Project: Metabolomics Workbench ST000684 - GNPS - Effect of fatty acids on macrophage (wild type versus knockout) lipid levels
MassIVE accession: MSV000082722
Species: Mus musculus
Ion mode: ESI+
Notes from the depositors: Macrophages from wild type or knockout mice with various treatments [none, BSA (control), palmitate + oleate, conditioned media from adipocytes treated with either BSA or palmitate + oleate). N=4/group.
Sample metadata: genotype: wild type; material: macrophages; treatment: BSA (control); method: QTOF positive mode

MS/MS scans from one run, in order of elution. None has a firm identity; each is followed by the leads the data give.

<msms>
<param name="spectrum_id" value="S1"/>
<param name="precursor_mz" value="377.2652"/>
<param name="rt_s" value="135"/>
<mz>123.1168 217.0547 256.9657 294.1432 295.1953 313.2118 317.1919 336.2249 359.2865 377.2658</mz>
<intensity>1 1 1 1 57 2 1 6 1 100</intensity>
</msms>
Ion formula probably C21H38NaO4+. This ion alone may not settle the call.

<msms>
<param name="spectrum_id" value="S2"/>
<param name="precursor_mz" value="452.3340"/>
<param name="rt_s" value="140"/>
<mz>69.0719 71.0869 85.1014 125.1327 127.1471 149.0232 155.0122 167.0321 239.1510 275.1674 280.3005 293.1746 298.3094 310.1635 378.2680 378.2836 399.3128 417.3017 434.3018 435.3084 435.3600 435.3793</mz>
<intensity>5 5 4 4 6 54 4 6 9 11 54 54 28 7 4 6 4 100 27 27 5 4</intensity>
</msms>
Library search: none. Formula: undetermined. Mass differences fit NH3 to 435.3084. Low-mass fragments fit 127.1471 C9H19+.

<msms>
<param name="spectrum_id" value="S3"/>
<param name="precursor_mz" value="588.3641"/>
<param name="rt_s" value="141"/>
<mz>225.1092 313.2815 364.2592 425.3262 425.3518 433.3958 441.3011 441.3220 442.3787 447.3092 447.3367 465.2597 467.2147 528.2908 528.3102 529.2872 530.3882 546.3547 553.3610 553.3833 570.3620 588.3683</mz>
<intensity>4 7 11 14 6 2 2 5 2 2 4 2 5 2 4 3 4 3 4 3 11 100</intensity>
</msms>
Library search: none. Formula: undetermined. Mass differences fit C2H2O to 546.3547, C3H9N to 529.2872.

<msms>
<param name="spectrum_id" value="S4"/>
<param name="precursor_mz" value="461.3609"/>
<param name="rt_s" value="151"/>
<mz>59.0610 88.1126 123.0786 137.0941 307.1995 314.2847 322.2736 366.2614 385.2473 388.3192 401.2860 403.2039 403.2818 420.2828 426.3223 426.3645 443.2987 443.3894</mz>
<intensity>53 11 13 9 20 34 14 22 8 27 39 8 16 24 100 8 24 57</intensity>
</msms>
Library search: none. Formula: undetermined. Mass differences fit H2O + NH3 to 426.3223. Low-mass fragments fit 88.1126 C5H14N+, 59.0610 C2H7N2+.

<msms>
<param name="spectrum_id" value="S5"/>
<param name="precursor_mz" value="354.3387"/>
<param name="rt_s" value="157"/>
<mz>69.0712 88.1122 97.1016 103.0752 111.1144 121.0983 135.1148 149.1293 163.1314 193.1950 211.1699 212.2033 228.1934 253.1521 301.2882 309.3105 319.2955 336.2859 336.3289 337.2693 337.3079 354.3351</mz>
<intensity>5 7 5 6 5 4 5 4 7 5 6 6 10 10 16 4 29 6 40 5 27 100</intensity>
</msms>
The ion is C22H44NO2+. A better scan would help confirm this.

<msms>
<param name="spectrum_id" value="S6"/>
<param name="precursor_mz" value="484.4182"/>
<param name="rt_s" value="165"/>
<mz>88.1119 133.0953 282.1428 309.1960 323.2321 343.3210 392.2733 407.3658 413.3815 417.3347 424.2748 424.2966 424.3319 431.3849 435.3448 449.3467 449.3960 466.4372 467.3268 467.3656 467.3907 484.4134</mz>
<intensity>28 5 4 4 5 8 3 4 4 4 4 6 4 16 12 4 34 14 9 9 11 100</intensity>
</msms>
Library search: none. Formula: undetermined. Mass differences fit NH3 to 467.3907. Low-mass fragments fit 88.1119 C5H14N+.

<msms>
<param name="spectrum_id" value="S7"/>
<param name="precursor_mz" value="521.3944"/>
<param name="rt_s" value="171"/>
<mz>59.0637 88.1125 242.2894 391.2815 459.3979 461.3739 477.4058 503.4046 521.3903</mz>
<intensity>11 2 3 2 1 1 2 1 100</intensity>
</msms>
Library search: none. Formula: undetermined. Mass differences fit CO2 to 477.4058. Low-mass fragments fit 88.1125 C5H14N+.

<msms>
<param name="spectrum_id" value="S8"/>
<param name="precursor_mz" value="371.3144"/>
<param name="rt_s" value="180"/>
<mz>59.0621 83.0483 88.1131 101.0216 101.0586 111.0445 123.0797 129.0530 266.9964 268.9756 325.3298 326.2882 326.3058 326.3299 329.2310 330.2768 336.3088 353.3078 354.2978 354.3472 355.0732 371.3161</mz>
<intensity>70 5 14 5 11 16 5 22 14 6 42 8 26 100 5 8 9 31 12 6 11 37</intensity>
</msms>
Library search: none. Formula: undetermined. Low-mass fragments fit 111.0445 C6H7O2+, 88.1131 C5H14N+.

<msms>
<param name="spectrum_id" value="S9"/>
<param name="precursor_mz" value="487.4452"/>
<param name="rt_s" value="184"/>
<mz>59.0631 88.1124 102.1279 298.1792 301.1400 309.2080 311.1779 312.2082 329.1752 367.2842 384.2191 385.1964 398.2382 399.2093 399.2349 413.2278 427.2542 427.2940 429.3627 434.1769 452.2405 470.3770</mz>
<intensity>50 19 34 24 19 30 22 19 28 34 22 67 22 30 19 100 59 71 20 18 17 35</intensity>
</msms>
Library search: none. Formula: undetermined. Low-mass fragments fit 102.1279 C6H16N+, 88.1124 C5H14N+.

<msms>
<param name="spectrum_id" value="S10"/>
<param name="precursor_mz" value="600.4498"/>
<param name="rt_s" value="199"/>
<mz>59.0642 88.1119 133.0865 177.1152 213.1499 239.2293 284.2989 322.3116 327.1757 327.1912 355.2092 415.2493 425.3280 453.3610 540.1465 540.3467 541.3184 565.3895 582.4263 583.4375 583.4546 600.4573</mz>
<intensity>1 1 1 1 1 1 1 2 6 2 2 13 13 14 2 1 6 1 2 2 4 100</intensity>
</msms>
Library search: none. Formula: undetermined. Low-mass fragments fit 133.0865 C6H13O3+, 88.1119 C5H14N+.

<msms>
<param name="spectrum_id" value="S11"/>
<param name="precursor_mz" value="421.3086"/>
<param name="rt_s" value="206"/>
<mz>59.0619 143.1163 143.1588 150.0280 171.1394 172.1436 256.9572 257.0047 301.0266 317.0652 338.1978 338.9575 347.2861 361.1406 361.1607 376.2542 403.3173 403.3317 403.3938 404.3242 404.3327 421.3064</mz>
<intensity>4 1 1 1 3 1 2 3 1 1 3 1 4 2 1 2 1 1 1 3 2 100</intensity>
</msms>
The ion is C27H42NaO2+. This ion alone may not settle the call.

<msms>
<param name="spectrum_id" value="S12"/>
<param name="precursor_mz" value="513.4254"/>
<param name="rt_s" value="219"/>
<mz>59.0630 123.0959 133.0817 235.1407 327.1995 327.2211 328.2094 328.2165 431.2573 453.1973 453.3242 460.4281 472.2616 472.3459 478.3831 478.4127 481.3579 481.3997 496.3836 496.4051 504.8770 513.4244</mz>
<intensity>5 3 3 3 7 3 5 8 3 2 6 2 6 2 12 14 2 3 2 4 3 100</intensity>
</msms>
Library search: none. Formula: undetermined. Mass differences fit CH4O to 481.3997.

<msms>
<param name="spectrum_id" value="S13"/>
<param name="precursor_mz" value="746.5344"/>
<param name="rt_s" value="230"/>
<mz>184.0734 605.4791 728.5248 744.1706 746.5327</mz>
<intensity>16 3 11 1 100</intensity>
<label>"C5H15NO4P+" "C37H65O6+" "C40H75NO8P+ (loss of H2O)" "" "precursor"</label>
</msms>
Tentatively the lipid PC 32:2;O (C40H76NO9P, [M+H]+). Confidence 0.57.

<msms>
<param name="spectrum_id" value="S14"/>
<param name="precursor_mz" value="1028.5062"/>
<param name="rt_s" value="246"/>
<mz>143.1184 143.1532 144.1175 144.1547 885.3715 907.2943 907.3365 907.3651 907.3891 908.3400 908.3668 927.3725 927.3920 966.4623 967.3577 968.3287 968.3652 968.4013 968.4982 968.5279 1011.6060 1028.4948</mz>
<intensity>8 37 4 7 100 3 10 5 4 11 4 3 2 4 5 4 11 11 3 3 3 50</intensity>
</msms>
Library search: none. Formula: undetermined. Low-mass fragments fit 143.1532 C8H19N2+, 143.1184 C7H15N2O+.

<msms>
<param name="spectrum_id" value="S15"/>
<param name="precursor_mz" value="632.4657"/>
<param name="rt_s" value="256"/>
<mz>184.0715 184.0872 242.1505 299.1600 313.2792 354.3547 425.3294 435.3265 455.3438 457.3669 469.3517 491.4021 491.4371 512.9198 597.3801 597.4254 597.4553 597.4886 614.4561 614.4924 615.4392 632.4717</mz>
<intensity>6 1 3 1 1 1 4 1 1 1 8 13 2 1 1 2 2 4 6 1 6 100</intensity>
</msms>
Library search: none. Tentative formulas, best first: C33H66N3O6S+ 0.18. Mass differences fit NH3 to 615.4392, H2O to 614.4561, H2O + NH3 to 597.4254.

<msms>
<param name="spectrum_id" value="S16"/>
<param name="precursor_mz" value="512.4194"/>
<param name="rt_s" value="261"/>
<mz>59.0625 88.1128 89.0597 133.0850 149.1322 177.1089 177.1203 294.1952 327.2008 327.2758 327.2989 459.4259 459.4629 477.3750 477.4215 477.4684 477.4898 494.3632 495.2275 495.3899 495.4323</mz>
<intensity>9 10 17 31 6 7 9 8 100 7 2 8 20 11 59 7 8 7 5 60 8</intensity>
<label>"" "" "C4H9O2+" "C6H13O3+" "C11H17+" "" "" "" "C14H31O8+" "" "" "" "" "C26H53O7+ (loss of H2O + NH3)" "" "" "" "" "" "C26H55O8+ (loss of NH3)" ""</label>
</msms>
Likely formula C26H54O8 ([M+NH4]+, ion C26H58NO8+). A better scan would help confirm this. Confidence 0.74.
Candidates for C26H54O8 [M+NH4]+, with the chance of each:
Dodecylheptaglycol, CCCCCCCCCCCCOCCOCCOCCOCCOCCOCCOCCO 13%
CCCCCCCCCCC(C)OCCOCCOCCOCCOCCOCCOCCO (in silico) 5%
CCCCCCCC(CCCC)OCCOCCOCCOCCOCCOCCOCCO 4%
none of these 78%

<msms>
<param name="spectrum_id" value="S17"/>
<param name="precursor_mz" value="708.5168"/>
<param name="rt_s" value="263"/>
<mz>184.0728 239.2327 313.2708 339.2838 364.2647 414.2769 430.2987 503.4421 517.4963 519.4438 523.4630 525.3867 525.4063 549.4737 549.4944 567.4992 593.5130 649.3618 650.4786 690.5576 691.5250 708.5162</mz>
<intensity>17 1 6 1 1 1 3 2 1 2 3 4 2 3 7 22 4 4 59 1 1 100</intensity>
<label>"C5H15NO4P+" "" "" "" "" "" "" "" "" "" "" "" "" "" "" "C35H67O5+" "" "" "C34H69NO8P+ (loss of C3H6O)" "" "" "precursor"</label>
</msms>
Ion formula probably C37H75NO9P+. Confidence 0.56.

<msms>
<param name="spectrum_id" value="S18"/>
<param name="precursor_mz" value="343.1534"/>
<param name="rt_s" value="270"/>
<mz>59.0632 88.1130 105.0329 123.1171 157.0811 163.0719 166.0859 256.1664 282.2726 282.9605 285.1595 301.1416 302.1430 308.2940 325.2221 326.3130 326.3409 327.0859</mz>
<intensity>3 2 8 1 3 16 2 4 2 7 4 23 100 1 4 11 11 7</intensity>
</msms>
Ion formula probably C20H23O5+. Much of the strong signal is not assigned to this ion.

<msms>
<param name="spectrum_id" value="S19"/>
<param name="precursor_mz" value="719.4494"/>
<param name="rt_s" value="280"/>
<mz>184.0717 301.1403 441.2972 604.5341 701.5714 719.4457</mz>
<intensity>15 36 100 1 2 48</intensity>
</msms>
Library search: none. Tentative formulas, best first: C37H68O11P+ 0.10.

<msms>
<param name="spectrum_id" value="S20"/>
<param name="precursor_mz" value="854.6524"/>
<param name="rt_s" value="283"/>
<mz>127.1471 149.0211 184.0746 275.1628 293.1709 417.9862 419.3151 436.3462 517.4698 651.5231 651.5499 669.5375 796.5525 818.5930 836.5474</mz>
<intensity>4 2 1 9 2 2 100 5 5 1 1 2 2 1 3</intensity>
<label>"C9H19+" "" "" "C17H23O3+" "" "" "C26H43O4+" "" "" "" "" "" "" "" ""</label>
</msms>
[2M+NH4]+ of C26H42O4; a weak lead is Diisononyl phthalate, CC(C)CCCCCCOC(=O)c1ccccc1C(=O)OCCCCCCC(C)C or something close to it. Class: Benzene and substituted derivatives. This ion alone may not settle the call. Confidence 0.68.

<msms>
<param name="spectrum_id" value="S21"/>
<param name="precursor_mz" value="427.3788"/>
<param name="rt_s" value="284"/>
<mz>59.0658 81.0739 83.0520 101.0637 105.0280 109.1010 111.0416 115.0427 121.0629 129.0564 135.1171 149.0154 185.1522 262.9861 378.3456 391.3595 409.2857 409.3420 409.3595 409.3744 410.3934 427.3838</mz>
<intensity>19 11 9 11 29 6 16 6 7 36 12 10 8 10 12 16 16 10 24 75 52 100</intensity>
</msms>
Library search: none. Formula: undetermined. Mass differences fit 2 H2O to 391.3595. Low-mass fragments fit 135.1171 C10H15+, 109.1010 C8H13+.

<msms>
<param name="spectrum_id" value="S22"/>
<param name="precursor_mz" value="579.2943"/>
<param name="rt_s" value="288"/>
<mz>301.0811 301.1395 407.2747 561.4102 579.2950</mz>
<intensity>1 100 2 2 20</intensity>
<label>"" "C16H22NaO4+" "" "" "precursor"</label>
</msms>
Ion formula probably C32H44NaO8+. Confidence 0.72.
